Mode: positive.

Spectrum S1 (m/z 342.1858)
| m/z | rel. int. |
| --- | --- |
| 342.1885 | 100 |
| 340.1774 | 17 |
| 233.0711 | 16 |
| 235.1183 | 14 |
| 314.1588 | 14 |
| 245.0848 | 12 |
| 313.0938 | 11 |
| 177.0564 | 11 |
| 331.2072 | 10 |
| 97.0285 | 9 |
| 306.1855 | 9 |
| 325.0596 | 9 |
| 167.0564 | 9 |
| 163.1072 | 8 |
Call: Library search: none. Formula: undetermined. Small ions: 163.1072 C6H15N2O3+. RT = 3.2 min

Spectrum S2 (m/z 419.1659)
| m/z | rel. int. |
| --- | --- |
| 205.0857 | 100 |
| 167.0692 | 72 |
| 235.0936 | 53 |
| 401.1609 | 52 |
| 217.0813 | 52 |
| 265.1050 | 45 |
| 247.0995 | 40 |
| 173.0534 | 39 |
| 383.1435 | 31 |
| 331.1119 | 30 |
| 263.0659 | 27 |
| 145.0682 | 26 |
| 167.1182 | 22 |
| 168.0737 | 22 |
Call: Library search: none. Formula candidates: C21H22F3N4O2+ (93% of fragment height). Top candidate: [M+H]+ of C21H21F3N4O2. Under C21H22F3N4O2+: peaks explained: 401.1609 C21H20F3N4O+, 265.1050 C15H15F2O2+, 217.0813 C14H11F2+, 173.0534 C4H8F3N2O2+. Neutral losses: 2 H2O to 383.1435. RT = 3.2 min

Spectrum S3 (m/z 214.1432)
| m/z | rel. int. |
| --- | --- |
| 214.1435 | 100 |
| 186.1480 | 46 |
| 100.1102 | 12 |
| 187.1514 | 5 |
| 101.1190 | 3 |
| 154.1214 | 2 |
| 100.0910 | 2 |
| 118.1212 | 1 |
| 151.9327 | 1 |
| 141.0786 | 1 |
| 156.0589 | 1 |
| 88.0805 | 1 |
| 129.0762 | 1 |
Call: Likely formula C11H19NO3 ([M+H]+, ion C11H20NO3+). This scan alone may not settle the call. RT = 3.4 min.
Peak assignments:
154.1214: C9H16NO+ (loss of C2H4O2)
186.1480: C10H20NO2+ (loss of CO)
214.1435: precursor

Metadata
Species: Homo sapiens
Instrument: maXis
Preparation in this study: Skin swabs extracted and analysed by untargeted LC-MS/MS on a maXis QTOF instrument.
Clinical group: healthy
Material: skin swab
Study: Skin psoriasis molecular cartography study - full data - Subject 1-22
